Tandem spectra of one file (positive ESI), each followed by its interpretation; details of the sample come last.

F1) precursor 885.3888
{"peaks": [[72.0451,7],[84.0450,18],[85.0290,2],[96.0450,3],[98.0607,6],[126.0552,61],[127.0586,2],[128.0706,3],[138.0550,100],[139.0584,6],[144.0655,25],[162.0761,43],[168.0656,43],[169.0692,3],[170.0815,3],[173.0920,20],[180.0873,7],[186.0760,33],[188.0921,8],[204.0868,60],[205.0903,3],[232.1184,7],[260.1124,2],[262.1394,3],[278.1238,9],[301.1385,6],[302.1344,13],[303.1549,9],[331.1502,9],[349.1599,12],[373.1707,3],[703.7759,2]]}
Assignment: By mass alone: 173.0920 C7H13N2O3+, 144.0655 C6H10NO3+, 126.0552 C6H8NO2+, 98.0607 C5H8NO+, 84.0450 C4H6NO+, 72.0451 C3H6NO+. No confident formula. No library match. RT 1149 s.

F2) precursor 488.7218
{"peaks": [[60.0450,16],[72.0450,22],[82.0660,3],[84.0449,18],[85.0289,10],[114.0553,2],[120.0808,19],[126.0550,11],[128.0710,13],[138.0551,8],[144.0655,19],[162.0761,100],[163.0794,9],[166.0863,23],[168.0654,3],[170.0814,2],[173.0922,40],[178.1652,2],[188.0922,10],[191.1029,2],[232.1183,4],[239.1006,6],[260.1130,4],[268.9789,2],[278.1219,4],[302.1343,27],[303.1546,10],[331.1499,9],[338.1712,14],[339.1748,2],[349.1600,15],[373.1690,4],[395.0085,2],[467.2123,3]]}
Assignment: By mass alone: 173.0922 C7H13N2O3+, 144.0655 C6H10NO3+, 138.0551 C7H8NO2+, 128.0710 C6H10NO2+, 126.0550 C6H8NO2+, 120.0808 C8H10N+, 85.0289 C4H5O2+, 84.0449 C4H6NO+, 72.0450 C3H6NO+, 60.0450 C2H6NO+. No confident formula. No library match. RT 1151 s.

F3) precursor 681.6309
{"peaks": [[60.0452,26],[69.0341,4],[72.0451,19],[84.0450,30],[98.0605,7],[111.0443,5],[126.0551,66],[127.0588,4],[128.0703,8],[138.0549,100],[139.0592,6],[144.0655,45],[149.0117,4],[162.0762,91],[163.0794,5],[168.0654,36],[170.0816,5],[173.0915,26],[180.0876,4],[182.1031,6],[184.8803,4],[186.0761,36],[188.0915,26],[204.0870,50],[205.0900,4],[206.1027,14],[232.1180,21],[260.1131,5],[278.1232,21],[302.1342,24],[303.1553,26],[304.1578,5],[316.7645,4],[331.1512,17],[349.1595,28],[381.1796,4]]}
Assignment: By mass alone: 144.0655 C6H10NO3+, 126.0551 C6H8NO2+, 111.0443 C6H7O2+, 98.0605 C5H8NO+, 84.0450 C4H6NO+, 72.0451 C3H6NO+, 60.0452 C2H6NO+. No confident formula. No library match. RT 1152 s.

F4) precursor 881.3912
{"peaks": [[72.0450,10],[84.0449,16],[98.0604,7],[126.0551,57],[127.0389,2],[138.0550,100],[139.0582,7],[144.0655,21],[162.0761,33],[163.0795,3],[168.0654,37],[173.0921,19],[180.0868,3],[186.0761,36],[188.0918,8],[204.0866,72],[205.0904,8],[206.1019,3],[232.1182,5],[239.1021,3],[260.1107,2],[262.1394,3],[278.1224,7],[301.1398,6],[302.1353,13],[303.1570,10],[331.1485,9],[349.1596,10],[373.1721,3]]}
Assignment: By mass alone: 173.0921 C7H13N2O3+, 144.0655 C6H10NO3+, 126.0551 C6H8NO2+, 98.0604 C5H8NO+, 84.0449 C4H6NO+, 72.0450 C3H6NO+. No confident formula. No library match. RT 1158 s.

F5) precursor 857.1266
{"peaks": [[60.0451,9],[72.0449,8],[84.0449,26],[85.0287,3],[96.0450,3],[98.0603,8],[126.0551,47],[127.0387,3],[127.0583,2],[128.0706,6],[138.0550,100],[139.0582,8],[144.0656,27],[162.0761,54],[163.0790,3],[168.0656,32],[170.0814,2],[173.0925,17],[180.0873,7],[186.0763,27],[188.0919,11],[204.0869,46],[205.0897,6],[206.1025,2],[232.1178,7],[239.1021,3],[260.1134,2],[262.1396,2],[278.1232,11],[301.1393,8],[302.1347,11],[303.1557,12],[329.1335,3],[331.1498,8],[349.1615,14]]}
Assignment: By mass alone: 173.0925 C7H13N2O3+, 144.0656 C6H10NO3+, 126.0551 C6H8NO2+, 98.0603 C5H8NO+, 84.0449 C4H6NO+, 72.0449 C3H6NO+, 60.0451 C2H6NO+. No confident formula. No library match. RT 1158 s.

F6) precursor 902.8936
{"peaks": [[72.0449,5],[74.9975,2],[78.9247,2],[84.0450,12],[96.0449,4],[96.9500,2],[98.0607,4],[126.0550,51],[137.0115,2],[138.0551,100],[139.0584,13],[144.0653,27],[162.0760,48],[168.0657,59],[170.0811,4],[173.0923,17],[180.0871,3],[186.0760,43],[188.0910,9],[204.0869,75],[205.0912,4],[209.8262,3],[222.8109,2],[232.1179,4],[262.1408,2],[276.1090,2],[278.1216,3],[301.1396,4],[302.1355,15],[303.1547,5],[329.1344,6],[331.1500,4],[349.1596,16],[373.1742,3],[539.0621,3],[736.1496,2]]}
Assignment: By mass alone: 173.0923 C7H13N2O3+, 168.0657 C8H10NO3+, 144.0653 C6H10NO3+, 138.0551 C7H8NO2+, 126.0550 C6H8NO2+, 84.0450 C4H6NO+. No confident formula. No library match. RT 1161 s.

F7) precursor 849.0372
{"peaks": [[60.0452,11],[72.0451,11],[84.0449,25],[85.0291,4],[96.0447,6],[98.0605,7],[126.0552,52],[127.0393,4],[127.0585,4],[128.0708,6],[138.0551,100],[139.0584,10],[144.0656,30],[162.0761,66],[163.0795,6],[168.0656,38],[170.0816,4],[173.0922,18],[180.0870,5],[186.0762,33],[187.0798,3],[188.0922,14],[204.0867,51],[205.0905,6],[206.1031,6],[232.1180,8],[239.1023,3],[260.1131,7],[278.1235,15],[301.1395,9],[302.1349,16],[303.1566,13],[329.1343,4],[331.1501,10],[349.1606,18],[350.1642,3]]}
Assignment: By mass alone: 173.0922 C7H13N2O3+, 144.0656 C6H10NO3+, 138.0551 C7H8NO2+, 128.0708 C6H10NO2+, 126.0552 C6H8NO2+, 98.0605 C5H8NO+, 96.0447 C5H6NO+, 84.0449 C4H6NO+, 72.0451 C3H6NO+, 60.0452 C2H6NO+. No confident formula. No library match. RT 1162 s.

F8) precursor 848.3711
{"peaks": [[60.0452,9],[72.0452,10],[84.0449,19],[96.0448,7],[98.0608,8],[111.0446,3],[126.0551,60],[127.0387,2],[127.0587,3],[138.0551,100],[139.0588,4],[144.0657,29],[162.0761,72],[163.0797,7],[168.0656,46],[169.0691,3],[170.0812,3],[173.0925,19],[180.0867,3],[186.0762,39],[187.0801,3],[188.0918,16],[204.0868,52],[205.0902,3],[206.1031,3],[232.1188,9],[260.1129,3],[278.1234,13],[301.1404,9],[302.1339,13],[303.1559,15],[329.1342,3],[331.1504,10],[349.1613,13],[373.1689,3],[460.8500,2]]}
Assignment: Tentative composition C32H58N5O21+. (p = 0.50). RT 1162 s.
Fragment ions: 60.0452 C2H6NO+ | 72.0452 C3H6NO+ | 84.0449 C4H6NO+ | 96.0448 C5H6NO+ | 98.0608 C5H8NO+ | 126.0551 C6H8NO2+ | 138.0551 C7H8NO2+ | 144.0657 C6H10NO3+ | 162.0761 C6H12NO4+ | 168.0656 C8H10NO3+ | 173.0925 C7H13N2O3+ | 186.0762 C8H12NO4+ | 188.0918 C8H14NO4+ | 204.0868 C8H14NO5+ | 232.1188 C10H18NO5+ | 278.1234 C11H20NO7+ | 301.1404 C13H21N2O6+ | 303.1559 C13H23N2O6+ | 349.1613 C14H25N2O8+

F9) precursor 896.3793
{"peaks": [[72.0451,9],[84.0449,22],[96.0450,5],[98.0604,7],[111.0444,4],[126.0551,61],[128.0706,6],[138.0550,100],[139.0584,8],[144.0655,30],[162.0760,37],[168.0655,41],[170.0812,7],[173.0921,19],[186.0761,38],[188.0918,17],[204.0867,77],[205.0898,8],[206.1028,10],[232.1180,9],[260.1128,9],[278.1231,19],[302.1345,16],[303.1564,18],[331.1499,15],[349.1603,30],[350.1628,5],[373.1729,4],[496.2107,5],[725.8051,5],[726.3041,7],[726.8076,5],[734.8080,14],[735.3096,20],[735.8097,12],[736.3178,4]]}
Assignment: Ion C34H62N3O24+, likely [M+NH4]+ of C34H58N2O24; structure open. (p = 0.76). RT 1167 s.
Fragment ions: 72.0451 C3H6NO+ | 84.0449 C4H6NO+ | 96.0450 C5H6NO+ | 98.0604 C5H8NO+ | 111.0444 C6H7O2+ | 126.0551 C6H8NO2+ | 128.0706 C6H10NO2+ | 138.0550 C7H8NO2+ | 144.0655 C6H10NO3+ | 162.0760 C6H12NO4+ | 168.0655 C8H10NO3+ | 170.0812 C8H12NO3+ | 173.0921 C7H13N2O3+ | 186.0761 C8H12NO4+ | 188.0918 C8H14NO4+ | 204.0867 C8H14NO5+ | 206.1028 C8H16NO5+ | 232.1180 C10H18NO5+ | 260.1128 C11H18NO6+ | 278.1231 C11H20NO7+ | 302.1345 C12H20N3O6+ | 303.1564 C13H23N2O6+ | 373.1729 C14H29O11+ | 726.3041 C27H52NO21+ (loss of C7H10N2O3) | 735.3096 C33H51O18+ (loss of CH11N3O6) | 736.3178 C31H50N3O17+ (loss of C3H12O7)
Chance of each structure for C34H58N2O24 [M+NH4]+: CC(=O)NC1C(OC2C(O)C(CO)OC(OC3C(CO)OC(O)C(NC(C)=O)C3OC3OC(C)C(O)C(O)C3O)C2OC2OC(C)C(O)C(O)C2O)OC(CO)C(O)C1O, p=15% | CC(=O)NC1C(OC2C(OC3C(O)C(C)OC(O)C3NC(C)=O)OC(C)C(O)C2OC2OC(COC3OC(CO)C(O)C(O)C3O)C(O)C(O)C2O)OC(CO)C(O)C1O, p=10% | CC(=O)NC1C(O)OC(CO)C(OC2OC(CO)C(OC3OC(COC4CC(O)C(O)C(CO)O4)C(O)C(OC4CC(O)C(O)C(CO)O4)C3O)C(O)C2NC(C)=O)C1O, p=6% | CC(=O)NC1C(OC2C(OC3C(OC4C(CO)OC(OC5C(O)C(CO)OC(O)C5NC(C)=O)C(O)C4O)OC(C)C(O)C3O)OC(C)C(O)C2O)OC(CO)C(O)C1O, p=6% | CC(=O)NC1C(OC2C(OC3C(OC4C(O)C(CO)OC(OC5C(O)C(CO)OC(O)C5NC(C)=O)C4O)OC(C)C(O)C3O)OC(C)C(O)C2O)OC(CO)C(O)C1O, p=6% | something else, p=57%

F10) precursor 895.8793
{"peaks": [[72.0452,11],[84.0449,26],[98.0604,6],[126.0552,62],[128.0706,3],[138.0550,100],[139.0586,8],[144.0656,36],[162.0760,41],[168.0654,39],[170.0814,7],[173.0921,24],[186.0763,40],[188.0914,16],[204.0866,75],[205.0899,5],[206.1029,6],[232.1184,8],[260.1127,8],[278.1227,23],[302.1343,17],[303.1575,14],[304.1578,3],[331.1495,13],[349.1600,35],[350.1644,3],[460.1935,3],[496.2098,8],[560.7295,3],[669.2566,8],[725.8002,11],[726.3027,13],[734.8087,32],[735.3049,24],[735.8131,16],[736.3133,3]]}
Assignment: By mass alone: 173.0921 C7H13N2O3+, 144.0656 C6H10NO3+, 126.0552 C6H8NO2+, 98.0604 C5H8NO+, 84.0449 C4H6NO+, 72.0452 C3H6NO+. No confident formula. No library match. RT 1168 s.

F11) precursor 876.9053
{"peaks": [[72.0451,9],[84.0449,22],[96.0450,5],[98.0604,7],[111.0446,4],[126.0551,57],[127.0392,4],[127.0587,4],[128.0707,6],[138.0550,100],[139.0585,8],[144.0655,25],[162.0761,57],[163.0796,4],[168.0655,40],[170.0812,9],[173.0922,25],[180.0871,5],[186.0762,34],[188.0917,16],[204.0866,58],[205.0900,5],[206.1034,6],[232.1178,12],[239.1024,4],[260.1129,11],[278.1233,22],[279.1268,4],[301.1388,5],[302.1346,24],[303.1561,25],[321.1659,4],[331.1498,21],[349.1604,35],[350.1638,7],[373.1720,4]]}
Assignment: By mass alone: 173.0922 C7H13N2O3+, 144.0655 C6H10NO3+, 128.0707 C6H10NO2+, 126.0551 C6H8NO2+, 98.0604 C5H8NO+, 96.0450 C5H6NO+, 84.0449 C4H6NO+, 72.0451 C3H6NO+. No confident formula. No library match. RT 1175 s.

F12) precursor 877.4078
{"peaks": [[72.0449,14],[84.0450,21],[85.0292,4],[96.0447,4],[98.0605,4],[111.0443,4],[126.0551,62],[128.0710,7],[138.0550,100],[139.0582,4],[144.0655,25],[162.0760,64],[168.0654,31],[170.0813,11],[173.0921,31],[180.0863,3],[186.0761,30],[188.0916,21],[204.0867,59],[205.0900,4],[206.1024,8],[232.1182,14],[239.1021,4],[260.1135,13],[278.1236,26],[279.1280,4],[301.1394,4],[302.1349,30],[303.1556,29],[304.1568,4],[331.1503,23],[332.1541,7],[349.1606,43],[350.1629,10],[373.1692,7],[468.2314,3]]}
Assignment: By mass alone: 173.0921 C7H13N2O3+, 144.0655 C6H10NO3+, 128.0710 C6H10NO2+, 126.0551 C6H8NO2+, 84.0450 C4H6NO+, 72.0449 C3H6NO+. No confident formula. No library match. RT 1179 s.

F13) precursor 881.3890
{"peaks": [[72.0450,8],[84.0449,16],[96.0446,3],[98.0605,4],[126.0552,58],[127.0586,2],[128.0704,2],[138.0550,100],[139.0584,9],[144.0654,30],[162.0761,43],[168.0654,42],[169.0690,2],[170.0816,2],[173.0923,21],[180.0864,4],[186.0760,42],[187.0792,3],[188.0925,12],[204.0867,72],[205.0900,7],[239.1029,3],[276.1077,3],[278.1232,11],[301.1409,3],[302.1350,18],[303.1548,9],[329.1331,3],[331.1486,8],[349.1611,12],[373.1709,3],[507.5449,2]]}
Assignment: By mass alone: 173.0923 C7H13N2O3+, 144.0654 C6H10NO3+, 126.0552 C6H8NO2+, 84.0449 C4H6NO+, 72.0450 C3H6NO+. No confident formula. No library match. RT 1188 s.

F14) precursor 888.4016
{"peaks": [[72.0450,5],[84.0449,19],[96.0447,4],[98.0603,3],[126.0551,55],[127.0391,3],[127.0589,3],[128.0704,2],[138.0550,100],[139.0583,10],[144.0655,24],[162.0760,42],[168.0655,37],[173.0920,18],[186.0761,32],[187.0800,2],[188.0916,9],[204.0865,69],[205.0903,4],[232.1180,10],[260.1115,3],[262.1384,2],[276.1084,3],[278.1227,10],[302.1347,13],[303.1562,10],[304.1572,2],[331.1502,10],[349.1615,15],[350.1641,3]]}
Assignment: By mass alone: 173.0920 C7H13N2O3+, 144.0655 C6H10NO3+, 126.0551 C6H8NO2+, 84.0449 C4H6NO+, 72.0450 C3H6NO+. No confident formula. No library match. RT 1191 s.

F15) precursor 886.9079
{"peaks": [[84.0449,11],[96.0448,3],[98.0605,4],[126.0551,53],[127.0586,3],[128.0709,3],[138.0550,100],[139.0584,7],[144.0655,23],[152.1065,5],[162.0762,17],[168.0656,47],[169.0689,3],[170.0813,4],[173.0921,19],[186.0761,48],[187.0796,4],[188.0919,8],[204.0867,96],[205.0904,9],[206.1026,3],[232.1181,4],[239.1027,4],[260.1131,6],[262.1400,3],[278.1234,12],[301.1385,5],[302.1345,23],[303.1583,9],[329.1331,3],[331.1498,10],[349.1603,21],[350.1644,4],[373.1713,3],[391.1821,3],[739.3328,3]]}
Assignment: By mass alone: 173.0921 C7H13N2O3+, 144.0655 C6H10NO3+, 138.0550 C7H8NO2+, 126.0551 C6H8NO2+, 84.0449 C4H6NO+. No confident formula. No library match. RT 1211 s.

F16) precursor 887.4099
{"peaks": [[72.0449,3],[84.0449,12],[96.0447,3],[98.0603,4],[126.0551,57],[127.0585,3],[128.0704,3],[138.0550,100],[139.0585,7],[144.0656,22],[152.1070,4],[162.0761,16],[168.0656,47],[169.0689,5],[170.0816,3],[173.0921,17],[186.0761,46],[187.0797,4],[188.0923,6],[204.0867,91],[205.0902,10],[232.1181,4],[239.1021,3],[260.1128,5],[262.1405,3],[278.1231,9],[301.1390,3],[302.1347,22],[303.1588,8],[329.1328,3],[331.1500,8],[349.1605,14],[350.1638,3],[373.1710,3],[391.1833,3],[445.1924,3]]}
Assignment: By mass alone: 173.0921 C7H13N2O3+, 144.0656 C6H10NO3+, 138.0550 C7H8NO2+, 126.0551 C6H8NO2+, 84.0449 C4H6NO+. No confident formula. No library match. RT 1212 s.

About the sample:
Species: Clostridium difficile
Mass spectrometer: UHPLC dionex 3000- qExactive Focus
Medium: sporulation medium
Strain: 630Δerm
Material: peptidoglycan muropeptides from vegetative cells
Time: 6 h exponential growth
Project: 2020 LCMS CdifficilePGs deacetylation
Accession: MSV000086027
